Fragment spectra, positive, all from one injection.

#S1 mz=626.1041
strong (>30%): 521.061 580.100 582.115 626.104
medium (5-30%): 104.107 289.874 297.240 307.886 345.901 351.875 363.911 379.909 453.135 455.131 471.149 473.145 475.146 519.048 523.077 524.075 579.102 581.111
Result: Losses from the precursor: CO2 to 582.115, CH2O2 to 580.100. By mass alone: 104.107 C5H14NO+. Possible markers: 104.107 (choline). Eluted at 20.3 min.

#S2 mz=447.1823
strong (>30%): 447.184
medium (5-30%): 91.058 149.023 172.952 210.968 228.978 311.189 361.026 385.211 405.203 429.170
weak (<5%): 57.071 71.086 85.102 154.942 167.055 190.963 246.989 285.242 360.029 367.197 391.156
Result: Formula candidates: C22H32NaO6S+ 0.12. By mass alone: 85.102 C6H13+, 71.086 C5H11+, 57.071 C4H9+. Eluted at 20.3 min.

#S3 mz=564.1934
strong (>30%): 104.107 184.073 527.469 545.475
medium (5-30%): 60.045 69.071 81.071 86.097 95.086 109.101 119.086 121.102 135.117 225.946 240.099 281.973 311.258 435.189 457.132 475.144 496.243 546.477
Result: By mass alone: 135.117 C10H15+, 121.102 C9H13+, 119.086 C9H11+, 109.101 C8H13+, 104.107 C5H14NO+, 95.086 C7H11+, 86.097 C5H12N+, 81.071 C6H9+, 69.071 C5H9+, 60.045 C2H6NO+. Possible markers: 104.107 (choline). Eluted at 20.4 min.

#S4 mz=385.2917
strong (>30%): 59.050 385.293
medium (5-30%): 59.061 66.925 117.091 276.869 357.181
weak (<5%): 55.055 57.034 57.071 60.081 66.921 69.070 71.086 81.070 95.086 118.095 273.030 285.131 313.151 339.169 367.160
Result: Formula candidates: C18H37N6O3+ 0.18. By mass alone: 117.091 C6H13O2+, 95.086 C7H11+, 71.086 C5H11+, 69.070 C5H9+, 60.081 C3H10N+, 59.061 C2H7N2+, 59.050 C3H7O+, 57.071 C4H9+, 57.034 C3H5O+. Eluted at 20.4 min.

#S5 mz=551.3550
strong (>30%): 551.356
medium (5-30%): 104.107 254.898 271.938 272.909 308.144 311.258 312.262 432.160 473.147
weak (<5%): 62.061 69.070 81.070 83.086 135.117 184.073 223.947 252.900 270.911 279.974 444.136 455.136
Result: Ion formula C29H52NaO8+; adduct and structure open. Another ion of the same compound would help confirm this. Eluted at 20.4 min.

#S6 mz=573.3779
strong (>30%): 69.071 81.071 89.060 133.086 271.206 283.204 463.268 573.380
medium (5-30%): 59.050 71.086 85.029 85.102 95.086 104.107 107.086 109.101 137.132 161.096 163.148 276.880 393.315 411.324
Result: Ion C34H53O7+, likely [M+H]+ of C34H52O7; structure open. Eluted at 20.4 min.
Peak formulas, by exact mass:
573.380 = C34H53O7+ precursor
393.315 = C28H41O+
271.206 = C19H27O+
163.148 = C12H19+
161.096 = C11H13O+
137.132 = C10H17+
109.101 = C8H13+
107.086 = C8H11+
95.086 = C7H11+
85.102 = C6H13+
85.029 = C4H5O2+
81.071 = C6H9+
71.086 = C5H11+
69.071 = C5H9+
59.050 = C3H7O+

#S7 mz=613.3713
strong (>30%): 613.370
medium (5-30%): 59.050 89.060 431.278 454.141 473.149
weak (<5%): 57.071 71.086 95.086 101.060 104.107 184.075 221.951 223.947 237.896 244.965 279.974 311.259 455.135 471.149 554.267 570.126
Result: By mass alone: 104.107 C5H14NO+, 101.060 C5H9O2+, 95.086 C7H11+, 89.060 C4H9O2+, 71.086 C5H11+, 59.050 C3H7O+, 57.071 C4H9+. Possible markers: 104.107 (choline), 89.060 (polyethylene glycol unit). Eluted at 20.4 min.

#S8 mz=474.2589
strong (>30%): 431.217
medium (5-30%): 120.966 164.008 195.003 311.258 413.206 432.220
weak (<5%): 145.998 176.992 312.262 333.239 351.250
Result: A weak lead: LPE 16:1, C21H42NO7P, [M+Na]+. Eluted at 20.5 min.
Peak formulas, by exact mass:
431.217 = C19H37NaO7P+ (C2H5N lost)
413.206 = C19H35NaO6P+ (C2H7NO lost)
195.003 = C3H9NaO6P+
164.008 = C2H8NNaO4P+

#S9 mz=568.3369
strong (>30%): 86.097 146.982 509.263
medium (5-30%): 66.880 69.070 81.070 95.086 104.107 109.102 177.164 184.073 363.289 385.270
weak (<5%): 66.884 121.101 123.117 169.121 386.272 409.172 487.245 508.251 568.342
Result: Likely the lipid LPC 20:3 (C28H52NO7P, [M+Na]+). Eluted at 20.5 min.
Peak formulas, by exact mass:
568.342 = C28H52NNaO7P+ precursor
177.164 = C13H21+
146.982 = C2H5NaO4P+
123.117 = C9H15+
109.102 = C8H13+
104.107 = C5H14NO+
95.086 = C7H11+
86.097 = C5H12N+
81.070 = C6H9+
69.070 = C5H9+

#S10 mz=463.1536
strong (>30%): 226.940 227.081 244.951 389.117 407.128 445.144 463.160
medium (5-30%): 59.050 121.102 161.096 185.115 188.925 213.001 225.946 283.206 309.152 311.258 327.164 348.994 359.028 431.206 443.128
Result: Losses from the precursor: H2O to 445.144. By mass alone: 121.102 C9H13+, 59.050 C3H7O+. Eluted at 20.5 min.

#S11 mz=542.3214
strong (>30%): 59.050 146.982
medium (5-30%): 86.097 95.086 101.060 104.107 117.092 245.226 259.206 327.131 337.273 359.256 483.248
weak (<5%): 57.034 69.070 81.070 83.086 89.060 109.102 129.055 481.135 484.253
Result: Ion C26H50NNaO7P+, likely [M+Na]+ of C26H50NO7P; structure open. Eluted at 20.5 min.
Peak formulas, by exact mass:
483.248 = C23H41NaO7P+ (C3H9N lost)
359.256 = C21H36NaO3+
259.206 = C18H27O+
245.226 = C18H29+
146.982 = C2H5NaO4P+
117.092 = C6H13O2+
109.102 = C8H13+
104.107 = C5H14NO+
101.060 = C5H9O2+
95.086 = C7H11+
86.097 = C5H12N+
81.070 = C6H9+
59.050 = C3H7O+
57.034 = C3H5O+

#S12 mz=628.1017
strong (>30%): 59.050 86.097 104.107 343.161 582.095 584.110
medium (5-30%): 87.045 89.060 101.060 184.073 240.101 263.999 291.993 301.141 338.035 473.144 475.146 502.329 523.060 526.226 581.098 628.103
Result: By mass alone: 104.107 C5H14NO+, 101.060 C5H9O2+, 89.060 C4H9O2+, 87.045 C4H7O2+, 86.097 C5H12N+, 59.050 C3H7O+. Possible markers: 104.107 (choline). Eluted at 20.5 min.

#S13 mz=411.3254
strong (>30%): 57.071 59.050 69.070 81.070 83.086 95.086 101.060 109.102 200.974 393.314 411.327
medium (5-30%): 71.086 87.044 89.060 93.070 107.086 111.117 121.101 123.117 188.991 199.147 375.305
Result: Ion formula C28H43O2+; adduct and structure open. Eluted at 20.6 min.
Peak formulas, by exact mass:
411.327 = C28H43O2+ precursor
375.305 = C28H39+ (2 H2O lost)
123.117 = C9H15+
121.101 = C9H13+
111.117 = C8H15+
109.102 = C8H13+
107.086 = C8H11+
101.060 = C5H9O2+
95.086 = C7H11+
93.070 = C7H9+
87.044 = C4H7O2+
83.086 = C6H11+
81.070 = C6H9+
71.086 = C5H11+
69.070 = C5H9+
59.050 = C3H7O+
57.071 = C4H9+
Possible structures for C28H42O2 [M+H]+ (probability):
CC(C=CC(C)C(C)(C)O)C1CCC2C3=CCC4=CC(=O)CCC4(C)C3CCC21C (in silico): 0.10
none of these: 0.90

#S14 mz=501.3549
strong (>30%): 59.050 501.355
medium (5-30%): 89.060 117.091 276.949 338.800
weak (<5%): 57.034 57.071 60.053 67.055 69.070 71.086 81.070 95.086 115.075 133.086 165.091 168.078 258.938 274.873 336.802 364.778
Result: By mass alone: 117.091 C6H13O2+, 89.060 C4H9O2+, 81.070 C6H9+, 71.086 C5H11+, 67.055 C5H7+, 59.050 C3H7O+, 57.071 C4H9+, 57.034 C3H5O+. Possible markers: 89.060 (polyethylene glycol unit). Eluted at 20.6 min.

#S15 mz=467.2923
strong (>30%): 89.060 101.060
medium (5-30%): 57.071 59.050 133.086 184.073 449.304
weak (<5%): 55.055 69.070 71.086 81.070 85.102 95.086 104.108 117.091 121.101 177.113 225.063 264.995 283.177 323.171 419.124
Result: Best ion formula, uncertain: C28H44KO3+. Another ion of the same compound would help confirm this. Eluted at 20.7 min.
Peak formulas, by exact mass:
101.060 = C5H9O2+
85.102 = C6H13+
59.050 = C3H7O+
57.071 = C4H9+

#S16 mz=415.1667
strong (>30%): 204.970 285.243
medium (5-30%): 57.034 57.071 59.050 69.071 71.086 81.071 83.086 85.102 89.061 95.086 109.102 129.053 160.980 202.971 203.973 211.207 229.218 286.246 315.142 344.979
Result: By mass alone: 109.102 C8H13+, 95.086 C7H11+. Eluted at 20.7 min.

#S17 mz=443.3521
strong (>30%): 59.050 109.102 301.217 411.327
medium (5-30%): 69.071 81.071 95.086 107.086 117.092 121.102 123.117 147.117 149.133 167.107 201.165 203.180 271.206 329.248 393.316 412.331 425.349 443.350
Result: Ion C29H47O3+, likely [M+H]+ of C29H46O3; structure open. Eluted at 20.7 min.
Peak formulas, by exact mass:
443.350 = C29H47O3+ precursor
411.327 = C28H43O2+ (CH4O lost)
393.316 = C28H41O+ (CH6O2 lost)
329.248 = C22H33O2+
301.217 = C20H29O2+
271.206 = C19H27O+
203.180 = C15H23+
201.165 = C15H21+
167.107 = C10H15O2+
149.133 = C11H17+
147.117 = C11H15+
123.117 = C9H15+
121.102 = C9H13+
117.092 = C6H13O2+
109.102 = C8H13+
107.086 = C8H11+
95.086 = C7H11+
81.071 = C6H9+
69.071 = C5H9+
59.050 = C3H7O+

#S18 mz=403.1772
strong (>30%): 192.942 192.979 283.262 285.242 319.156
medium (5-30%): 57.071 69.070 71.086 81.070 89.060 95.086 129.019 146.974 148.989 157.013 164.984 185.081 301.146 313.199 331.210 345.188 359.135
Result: By mass alone: 129.019 C5H5O4+, 95.086 C7H11+, 89.060 C4H9O2+, 81.070 C6H9+, 71.086 C5H11+, 69.070 C5H9+, 57.071 C4H9+. Eluted at 20.7 min.

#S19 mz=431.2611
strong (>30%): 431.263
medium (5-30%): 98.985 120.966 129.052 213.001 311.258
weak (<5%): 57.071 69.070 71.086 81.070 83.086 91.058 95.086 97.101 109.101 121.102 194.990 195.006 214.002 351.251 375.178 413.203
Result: Ion C20H40NaO8+, likely [M+Na]+ of C20H40O8; structure open. Another ion of the same compound would help confirm this. Eluted at 20.7 min.
Peak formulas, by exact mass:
431.263 = C20H40NaO8+ precursor
351.251 = C19H36NaO4+ (CH4O4 lost)
129.052 = C4H10NaO3+
121.102 = C9H13+
109.101 = C8H13+
97.101 = C7H13+
95.086 = C7H11+
83.086 = C6H11+
81.070 = C6H9+
71.086 = C5H11+
69.070 = C5H9+
57.071 = C4H9+

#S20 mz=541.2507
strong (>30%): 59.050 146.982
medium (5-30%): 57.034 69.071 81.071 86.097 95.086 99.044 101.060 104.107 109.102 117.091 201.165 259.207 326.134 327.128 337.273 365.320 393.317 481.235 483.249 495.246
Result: Losses from the precursor: CH2O2 to 495.246. By mass alone: 117.091 C6H13O2+, 109.102 C8H13+, 104.107 C5H14NO+, 101.060 C5H9O2+, 99.044 C5H7O2+, 95.086 C7H11+, 86.097 C5H12N+, 81.071 C6H9+, 69.071 C5H9+, 59.050 C3H7O+, 57.034 C3H5O+. Possible markers: 104.107 (choline). Eluted at 20.8 min.

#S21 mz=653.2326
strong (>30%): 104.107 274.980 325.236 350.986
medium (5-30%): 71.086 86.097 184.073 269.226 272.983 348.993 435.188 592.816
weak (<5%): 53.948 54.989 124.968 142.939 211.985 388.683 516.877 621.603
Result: By mass alone: 104.107 C5H14NO+, 71.086 C5H11+. Possible markers: 104.107 (choline). Eluted at 20.8 min.

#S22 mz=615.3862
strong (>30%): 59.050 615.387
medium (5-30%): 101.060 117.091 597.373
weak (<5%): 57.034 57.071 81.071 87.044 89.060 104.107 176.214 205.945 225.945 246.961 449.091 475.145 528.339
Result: Best ion formula, uncertain: C34H56NaO8+. Eluted at 20.8 min.
Peak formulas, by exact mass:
615.387 = C34H56NaO8+ precursor
117.091 = C6H13O2+
101.060 = C5H9O2+
87.044 = C4H7O2+
81.071 = C6H9+
59.050 = C3H7O+
57.071 = C4H9+
57.034 = C3H5O+

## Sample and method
Organism or sample type: Bathymodiolus azoricus
Mass spectrometer: Q Exactive
Preparation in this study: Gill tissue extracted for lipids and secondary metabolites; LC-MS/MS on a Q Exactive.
Material: gill tissue
Study: Bathymodiolus comp
Tags: metabolomics
